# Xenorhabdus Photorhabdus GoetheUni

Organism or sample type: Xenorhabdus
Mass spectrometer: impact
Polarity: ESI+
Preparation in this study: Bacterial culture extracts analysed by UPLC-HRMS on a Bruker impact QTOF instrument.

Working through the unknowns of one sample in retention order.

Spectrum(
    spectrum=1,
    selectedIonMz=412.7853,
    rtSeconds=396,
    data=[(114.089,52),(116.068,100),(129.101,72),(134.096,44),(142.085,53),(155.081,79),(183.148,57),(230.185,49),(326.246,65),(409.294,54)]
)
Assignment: By mass alone: 116.068 C5H10NO2+.

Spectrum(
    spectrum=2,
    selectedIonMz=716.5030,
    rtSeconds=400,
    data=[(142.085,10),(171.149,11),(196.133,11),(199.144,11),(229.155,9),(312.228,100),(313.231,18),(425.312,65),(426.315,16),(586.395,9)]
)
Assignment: Candidate ion formulas, none certain: C37H70N3O10+ 0.17.

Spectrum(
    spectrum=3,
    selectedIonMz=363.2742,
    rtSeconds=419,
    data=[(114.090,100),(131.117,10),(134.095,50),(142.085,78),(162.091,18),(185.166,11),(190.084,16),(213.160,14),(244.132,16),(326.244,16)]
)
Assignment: Candidate ion formulas, none certain: C20H35N4O2+ 0.17.

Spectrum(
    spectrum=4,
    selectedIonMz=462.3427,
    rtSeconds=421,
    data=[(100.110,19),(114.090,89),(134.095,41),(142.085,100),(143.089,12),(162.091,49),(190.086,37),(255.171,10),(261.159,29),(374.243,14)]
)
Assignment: By mass alone: 100.110 C6H14N+.

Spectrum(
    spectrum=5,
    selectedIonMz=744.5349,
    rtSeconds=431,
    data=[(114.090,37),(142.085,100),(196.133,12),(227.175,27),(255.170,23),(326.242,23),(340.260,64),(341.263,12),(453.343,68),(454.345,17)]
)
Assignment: Candidate ion formulas, none certain: C44H74NO8+ 0.22.

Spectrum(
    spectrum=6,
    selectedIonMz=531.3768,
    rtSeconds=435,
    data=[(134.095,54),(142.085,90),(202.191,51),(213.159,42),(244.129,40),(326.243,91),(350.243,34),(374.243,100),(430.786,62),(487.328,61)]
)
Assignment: Candidate ion formulas, none certain: C31H51N2O5+ 0.08.

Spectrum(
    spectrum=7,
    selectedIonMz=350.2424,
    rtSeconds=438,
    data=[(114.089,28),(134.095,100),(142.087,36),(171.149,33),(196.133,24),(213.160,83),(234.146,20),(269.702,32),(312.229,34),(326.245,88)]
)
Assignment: By mass alone: 171.149 C9H19N2O+, 142.087 C7H12NO2+.

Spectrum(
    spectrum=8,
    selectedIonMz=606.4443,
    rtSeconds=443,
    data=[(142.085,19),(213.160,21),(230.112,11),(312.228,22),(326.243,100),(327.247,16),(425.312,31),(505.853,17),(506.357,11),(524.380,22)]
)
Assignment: Candidate ion formulas, none certain: C32H65NO7P+ 0.22.
